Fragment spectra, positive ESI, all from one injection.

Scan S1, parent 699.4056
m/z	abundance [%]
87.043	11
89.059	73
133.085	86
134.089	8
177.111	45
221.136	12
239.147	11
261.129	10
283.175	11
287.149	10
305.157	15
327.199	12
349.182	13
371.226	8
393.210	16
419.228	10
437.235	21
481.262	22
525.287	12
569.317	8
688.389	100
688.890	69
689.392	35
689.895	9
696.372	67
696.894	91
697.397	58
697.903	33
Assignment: Best ion formula, uncertain: C40H59O10+. The call may need more than this one scan. Observed at 3.6 min.

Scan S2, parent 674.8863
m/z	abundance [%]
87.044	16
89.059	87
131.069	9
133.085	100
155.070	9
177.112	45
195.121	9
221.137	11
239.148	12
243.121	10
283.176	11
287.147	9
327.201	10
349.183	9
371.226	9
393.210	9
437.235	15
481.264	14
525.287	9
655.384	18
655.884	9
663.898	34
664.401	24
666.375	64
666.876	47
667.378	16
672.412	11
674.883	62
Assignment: Low-mass fragments fit 89.059 C4H9O2+, 87.044 C4H7O2+. Observed at 3.6 min.

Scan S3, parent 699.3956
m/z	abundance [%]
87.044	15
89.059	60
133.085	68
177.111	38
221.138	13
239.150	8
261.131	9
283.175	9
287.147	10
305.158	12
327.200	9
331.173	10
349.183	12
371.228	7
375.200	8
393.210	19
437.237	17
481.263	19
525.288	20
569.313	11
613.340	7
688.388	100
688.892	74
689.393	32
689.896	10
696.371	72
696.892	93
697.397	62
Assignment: Low-mass fragments fit 89.059 C4H9O2+, 87.044 C4H7O2+. Observed at 3.6 min.

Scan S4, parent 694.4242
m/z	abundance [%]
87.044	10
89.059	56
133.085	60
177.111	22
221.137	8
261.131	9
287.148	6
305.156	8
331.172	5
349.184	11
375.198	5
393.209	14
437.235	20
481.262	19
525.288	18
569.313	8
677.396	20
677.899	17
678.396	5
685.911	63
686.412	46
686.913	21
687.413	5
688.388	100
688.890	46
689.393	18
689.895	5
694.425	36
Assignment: Best ion formula, uncertain: C30H64NO16+. A better scan would help confirm this. Some main peaks are unassigned, so the spectrum may be mixed. Observed at 3.6 min.

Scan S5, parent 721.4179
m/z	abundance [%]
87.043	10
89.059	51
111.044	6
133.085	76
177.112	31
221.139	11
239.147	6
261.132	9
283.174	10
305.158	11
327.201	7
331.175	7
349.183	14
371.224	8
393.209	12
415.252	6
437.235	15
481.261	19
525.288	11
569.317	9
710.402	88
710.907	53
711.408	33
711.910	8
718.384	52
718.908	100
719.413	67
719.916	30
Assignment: Low-mass fragments fit 89.059 C4H9O2+, 87.043 C4H7O2+. Observed at 3.6 min.

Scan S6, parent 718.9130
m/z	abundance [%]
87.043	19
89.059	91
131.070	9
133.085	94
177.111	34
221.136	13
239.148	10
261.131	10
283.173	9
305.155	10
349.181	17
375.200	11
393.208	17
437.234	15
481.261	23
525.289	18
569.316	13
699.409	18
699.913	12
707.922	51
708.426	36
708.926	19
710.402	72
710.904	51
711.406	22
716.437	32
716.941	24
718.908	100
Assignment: Low-mass fragments fit 89.059 C4H9O2+, 87.043 C4H7O2+. Observed at 3.6 min.

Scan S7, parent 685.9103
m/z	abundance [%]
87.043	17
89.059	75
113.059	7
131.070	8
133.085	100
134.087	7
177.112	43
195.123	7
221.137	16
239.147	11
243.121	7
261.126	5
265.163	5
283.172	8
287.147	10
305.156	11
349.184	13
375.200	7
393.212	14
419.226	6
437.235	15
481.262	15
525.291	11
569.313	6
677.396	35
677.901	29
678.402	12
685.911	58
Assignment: Low-mass fragments fit 89.059 C4H9O2+, 87.043 C4H7O2+. Observed at 3.6 min.

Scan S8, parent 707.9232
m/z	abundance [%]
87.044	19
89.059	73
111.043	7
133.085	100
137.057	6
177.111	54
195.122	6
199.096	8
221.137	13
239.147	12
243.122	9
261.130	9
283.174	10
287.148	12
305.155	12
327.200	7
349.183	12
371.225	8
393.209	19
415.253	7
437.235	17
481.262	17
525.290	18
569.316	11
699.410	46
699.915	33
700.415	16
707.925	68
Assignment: Low-mass fragments fit 89.059 C4H9O2+, 87.044 C4H7O2+. Observed at 3.6 min.

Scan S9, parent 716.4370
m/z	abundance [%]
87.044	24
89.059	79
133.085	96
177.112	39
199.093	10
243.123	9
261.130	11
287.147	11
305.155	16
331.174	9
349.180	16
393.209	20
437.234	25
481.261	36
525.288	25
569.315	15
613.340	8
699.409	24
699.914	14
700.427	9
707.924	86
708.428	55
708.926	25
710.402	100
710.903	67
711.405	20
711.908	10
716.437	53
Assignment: Mass differences fit NH3 to 699.409. Low-mass fragments fit 89.059 C4H9O2+, 87.044 C4H7O2+. Observed at 3.6 min.

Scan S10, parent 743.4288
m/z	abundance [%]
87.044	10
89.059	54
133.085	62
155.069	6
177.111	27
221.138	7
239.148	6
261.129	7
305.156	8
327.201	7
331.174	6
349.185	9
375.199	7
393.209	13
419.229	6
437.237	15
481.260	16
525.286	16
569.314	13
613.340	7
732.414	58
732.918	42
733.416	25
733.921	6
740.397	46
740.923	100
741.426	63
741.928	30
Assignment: Low-mass fragments fit 89.059 C4H9O2+, 87.044 C4H7O2+. Observed at 3.7 min.

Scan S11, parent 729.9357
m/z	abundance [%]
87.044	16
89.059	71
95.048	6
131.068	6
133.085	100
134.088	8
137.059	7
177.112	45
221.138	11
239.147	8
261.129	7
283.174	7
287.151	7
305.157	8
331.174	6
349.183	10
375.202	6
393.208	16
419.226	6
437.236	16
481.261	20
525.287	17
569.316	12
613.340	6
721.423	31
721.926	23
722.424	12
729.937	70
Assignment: Low-mass fragments fit 89.059 C4H9O2+, 87.044 C4H7O2+. Observed at 3.7 min.

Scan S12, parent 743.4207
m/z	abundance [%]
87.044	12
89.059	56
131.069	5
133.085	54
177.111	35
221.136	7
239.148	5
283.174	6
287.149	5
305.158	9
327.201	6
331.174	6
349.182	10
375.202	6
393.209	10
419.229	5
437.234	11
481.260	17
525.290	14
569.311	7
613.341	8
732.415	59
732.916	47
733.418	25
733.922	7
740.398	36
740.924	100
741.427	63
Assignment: Low-mass fragments fit 89.059 C4H9O2+, 87.044 C4H7O2+. Observed at 3.7 min.

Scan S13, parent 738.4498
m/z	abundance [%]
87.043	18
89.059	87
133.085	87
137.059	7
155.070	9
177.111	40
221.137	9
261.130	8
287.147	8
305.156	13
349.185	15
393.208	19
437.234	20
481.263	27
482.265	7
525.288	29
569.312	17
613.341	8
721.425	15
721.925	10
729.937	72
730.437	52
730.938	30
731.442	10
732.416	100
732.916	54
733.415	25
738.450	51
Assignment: Mass differences fit NH3 to 721.425. Low-mass fragments fit 89.059 C4H9O2+, 87.043 C4H7O2+. Observed at 3.7 min.

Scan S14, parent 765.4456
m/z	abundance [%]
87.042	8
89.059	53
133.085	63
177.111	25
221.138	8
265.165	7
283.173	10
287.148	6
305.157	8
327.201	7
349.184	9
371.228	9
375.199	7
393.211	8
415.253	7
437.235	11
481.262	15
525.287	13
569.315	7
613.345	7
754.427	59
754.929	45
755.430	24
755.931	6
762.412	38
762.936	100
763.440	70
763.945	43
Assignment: Low-mass fragments fit 89.059 C4H9O2+, 87.042 C4H7O2+. Observed at 3.7 min.

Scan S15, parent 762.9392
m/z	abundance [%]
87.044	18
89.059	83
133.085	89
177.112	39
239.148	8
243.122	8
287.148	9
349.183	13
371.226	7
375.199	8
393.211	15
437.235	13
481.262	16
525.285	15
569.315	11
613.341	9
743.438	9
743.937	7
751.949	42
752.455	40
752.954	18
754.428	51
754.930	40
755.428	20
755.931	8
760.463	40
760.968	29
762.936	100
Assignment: Low-mass fragments fit 89.059 C4H9O2+, 87.044 C4H7O2+. Observed at 3.7 min.

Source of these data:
Organism: Homo sapiens
Mass spectrometer: maXis
Preparation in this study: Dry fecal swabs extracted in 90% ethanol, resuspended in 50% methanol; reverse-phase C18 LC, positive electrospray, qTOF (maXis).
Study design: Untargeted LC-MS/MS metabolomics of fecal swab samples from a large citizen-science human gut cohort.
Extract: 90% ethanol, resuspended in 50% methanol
Clinical group: unhealthy (not otherwise specified)
Material: feces
Project: AmericanGut3K dataset
Tags: Fecal
Repository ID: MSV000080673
